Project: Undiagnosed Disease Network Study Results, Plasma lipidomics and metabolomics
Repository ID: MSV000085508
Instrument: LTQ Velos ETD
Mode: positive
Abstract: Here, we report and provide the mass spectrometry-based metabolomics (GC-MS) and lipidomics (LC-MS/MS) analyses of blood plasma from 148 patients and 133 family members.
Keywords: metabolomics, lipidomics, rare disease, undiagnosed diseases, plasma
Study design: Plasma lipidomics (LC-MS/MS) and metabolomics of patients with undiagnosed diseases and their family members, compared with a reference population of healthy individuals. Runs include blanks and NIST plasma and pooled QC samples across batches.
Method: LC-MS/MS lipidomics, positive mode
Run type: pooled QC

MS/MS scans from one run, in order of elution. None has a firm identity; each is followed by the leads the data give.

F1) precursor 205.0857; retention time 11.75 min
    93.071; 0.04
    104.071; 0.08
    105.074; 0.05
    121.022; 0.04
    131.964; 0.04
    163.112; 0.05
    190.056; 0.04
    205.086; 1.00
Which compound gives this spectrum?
Tentative composition C12H13O3+. This scan alone may not settle the call.

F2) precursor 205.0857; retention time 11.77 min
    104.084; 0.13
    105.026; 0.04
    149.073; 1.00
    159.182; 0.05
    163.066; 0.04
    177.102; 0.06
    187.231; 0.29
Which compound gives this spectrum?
Tentative composition C12H13O3+. This scan alone may not settle the call. Some main peaks are unassigned, so the spectrum may be mixed.

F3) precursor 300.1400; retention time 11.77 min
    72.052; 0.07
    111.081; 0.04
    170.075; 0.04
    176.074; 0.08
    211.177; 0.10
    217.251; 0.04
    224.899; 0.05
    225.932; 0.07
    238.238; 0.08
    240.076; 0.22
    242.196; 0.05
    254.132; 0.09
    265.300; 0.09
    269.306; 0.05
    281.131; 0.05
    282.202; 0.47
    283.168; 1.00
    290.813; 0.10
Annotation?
Tentative composition C10H18N7O4+. This scan alone may not settle the call. Some main peaks are unassigned, so the spectrum may be mixed.
